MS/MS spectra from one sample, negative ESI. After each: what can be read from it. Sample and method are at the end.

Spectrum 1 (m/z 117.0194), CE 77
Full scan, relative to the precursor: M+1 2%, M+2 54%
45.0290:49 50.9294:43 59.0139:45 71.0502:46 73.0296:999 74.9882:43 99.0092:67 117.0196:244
[M-H]- of C4H6O4, probably Succinic acid, O=C(O)CCC(=O)O. RT 8.2 min.
Ranked candidates for C4H6O4 [M-H]-: Succinic acid, O=C(O)CCC(=O)O (0.77) | not listed (0.23)

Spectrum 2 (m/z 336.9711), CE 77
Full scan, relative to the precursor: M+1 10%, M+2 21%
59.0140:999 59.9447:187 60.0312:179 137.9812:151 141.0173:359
Likely salt cluster ion: C8H12O8NaK2-. This scan alone may not settle the call. RT 8.2 min.

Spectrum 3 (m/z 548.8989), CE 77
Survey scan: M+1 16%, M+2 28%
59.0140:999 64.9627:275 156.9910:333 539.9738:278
Likely salt cluster ion: C6H8O14F6P2Na3-. This scan alone may not settle the call. RT 8.3 min.

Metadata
Organism or sample type: Escherichia coli
MS platform: Thermo Orbitrap Exploris 240
Time: 0 h
Material: bacterial cell pellet
Strain: clinical isolate
Dose: 4x MIC
Study: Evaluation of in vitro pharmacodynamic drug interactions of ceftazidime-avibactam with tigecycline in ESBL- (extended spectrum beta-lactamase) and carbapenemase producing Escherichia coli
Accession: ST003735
